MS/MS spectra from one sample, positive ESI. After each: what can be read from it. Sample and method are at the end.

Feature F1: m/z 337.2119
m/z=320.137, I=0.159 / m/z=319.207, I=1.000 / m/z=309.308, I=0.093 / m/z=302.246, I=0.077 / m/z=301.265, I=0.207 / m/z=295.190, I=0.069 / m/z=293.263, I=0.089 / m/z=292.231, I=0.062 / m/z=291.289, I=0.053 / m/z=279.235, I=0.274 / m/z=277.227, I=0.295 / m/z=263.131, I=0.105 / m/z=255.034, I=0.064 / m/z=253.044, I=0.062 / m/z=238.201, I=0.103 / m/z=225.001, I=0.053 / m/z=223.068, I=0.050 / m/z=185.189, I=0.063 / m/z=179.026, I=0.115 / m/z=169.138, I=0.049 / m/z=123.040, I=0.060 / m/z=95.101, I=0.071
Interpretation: Best ion formula, uncertain: C18H29N2O4+. Some main peaks are unassigned, so the spectrum may be mixed. tR 83.8 min.

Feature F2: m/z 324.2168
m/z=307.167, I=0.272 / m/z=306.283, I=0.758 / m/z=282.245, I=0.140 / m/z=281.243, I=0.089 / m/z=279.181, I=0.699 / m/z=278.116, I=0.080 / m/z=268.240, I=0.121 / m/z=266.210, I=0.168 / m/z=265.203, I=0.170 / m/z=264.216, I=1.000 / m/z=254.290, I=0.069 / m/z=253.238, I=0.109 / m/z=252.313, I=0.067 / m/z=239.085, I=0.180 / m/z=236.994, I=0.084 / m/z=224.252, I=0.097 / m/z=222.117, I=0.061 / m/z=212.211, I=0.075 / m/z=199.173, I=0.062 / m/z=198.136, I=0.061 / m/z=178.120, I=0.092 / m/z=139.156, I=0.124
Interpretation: Best ion formula, uncertain: C18H30NO4+. tR 85.2 min.

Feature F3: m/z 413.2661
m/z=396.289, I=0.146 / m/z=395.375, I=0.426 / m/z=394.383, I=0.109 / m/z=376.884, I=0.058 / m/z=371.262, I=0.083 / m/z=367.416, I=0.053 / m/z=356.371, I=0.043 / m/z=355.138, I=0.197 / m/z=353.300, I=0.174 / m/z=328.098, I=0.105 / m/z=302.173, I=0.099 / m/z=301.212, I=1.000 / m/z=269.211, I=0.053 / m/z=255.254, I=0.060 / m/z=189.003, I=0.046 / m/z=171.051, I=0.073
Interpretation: Best ion formula, uncertain: C24H38NaO4+. tR 85.5 min.

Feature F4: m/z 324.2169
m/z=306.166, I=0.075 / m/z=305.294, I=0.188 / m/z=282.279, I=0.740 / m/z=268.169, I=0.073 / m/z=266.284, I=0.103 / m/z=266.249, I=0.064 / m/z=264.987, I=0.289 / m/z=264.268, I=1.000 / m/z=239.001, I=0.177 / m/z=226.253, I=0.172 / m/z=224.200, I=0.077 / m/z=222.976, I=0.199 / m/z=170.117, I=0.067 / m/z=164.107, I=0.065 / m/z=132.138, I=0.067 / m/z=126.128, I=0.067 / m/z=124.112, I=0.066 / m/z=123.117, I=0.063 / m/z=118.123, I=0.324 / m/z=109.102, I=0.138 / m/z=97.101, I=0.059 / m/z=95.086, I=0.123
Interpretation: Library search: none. Formula: undetermined. Low-mass fragments fit 132.138 C7H18NO+, 126.128 C8H16N+, 124.112 C8H14N+, 123.117 C9H15+, 118.123 C6H16NO+, 109.102 C8H13+, 97.101 C7H13+, 95.086 C7H11+. tR 84.1 min.

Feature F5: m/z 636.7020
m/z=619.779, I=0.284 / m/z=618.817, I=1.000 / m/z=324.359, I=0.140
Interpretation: Best ion formula, uncertain: C43H90NO+. tR 87.7 min.

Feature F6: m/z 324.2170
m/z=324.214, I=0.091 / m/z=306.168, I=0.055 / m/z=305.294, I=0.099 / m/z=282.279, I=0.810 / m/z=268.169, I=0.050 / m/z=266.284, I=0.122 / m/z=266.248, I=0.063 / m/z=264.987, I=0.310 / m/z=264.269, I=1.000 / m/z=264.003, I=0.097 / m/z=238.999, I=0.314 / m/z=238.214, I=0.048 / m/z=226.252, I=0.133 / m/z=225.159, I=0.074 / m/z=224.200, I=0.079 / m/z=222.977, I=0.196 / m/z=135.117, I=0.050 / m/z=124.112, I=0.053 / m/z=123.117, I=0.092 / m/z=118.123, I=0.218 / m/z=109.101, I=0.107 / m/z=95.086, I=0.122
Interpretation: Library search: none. Formula: undetermined. Low-mass fragments fit 124.112 C8H14N+, 123.117 C9H15+, 118.123 C6H16NO+, 109.101 C8H13+, 95.086 C7H11+. tR 89.3 min.

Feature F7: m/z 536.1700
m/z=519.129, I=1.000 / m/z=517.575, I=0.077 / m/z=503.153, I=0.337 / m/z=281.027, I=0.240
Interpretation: Reads as siloxane background ion. This scan alone may not settle the call. tR 83.5 min.

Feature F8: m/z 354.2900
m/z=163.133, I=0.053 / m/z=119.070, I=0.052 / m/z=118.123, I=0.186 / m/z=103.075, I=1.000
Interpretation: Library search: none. Formula: undetermined. Low-mass fragments fit 119.070 C5H11O3+, 118.123 C6H16NO+. tR 83.7 min.

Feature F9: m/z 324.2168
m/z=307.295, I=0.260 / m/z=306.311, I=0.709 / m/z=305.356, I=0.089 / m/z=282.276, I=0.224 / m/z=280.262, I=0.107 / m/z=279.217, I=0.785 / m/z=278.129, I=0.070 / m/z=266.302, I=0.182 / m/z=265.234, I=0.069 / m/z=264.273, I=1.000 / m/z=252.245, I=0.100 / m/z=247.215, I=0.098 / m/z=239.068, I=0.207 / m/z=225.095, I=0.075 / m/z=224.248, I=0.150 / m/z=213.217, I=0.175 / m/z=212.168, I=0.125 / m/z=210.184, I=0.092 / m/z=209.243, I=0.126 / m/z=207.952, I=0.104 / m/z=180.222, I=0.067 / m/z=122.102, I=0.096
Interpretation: Best ion formula, uncertain: C18H30NO4+. Some main peaks are unassigned, so the spectrum may be mixed. tR 87.3 min.

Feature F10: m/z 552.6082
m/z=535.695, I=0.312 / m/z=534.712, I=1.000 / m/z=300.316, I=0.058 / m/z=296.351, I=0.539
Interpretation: Reads as inorganic or metal-containing ion. tR 87.7 min.

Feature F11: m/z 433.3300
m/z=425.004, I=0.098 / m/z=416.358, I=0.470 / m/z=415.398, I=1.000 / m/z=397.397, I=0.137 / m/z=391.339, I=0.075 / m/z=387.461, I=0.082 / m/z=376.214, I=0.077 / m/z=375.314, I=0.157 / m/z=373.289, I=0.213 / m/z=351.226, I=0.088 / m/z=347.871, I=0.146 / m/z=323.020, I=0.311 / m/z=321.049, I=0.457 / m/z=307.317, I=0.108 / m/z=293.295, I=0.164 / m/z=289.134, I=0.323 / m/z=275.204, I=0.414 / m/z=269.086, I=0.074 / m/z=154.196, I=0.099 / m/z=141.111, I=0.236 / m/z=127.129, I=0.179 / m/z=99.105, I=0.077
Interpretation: Best ion formula, uncertain: C27H45O4+. Some main peaks are unassigned, so the spectrum may be mixed. tR 86.5 min.

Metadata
Organism or sample type: Homo sapiens
MS platform: LTQ Orbitrap Velos
Study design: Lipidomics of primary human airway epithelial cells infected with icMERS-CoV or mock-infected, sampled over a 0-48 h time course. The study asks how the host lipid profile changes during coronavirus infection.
Time: 0 h
Treatment: mock infection
Method: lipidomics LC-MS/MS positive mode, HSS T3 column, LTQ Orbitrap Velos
Material: primary human airway epithelial cells
Title: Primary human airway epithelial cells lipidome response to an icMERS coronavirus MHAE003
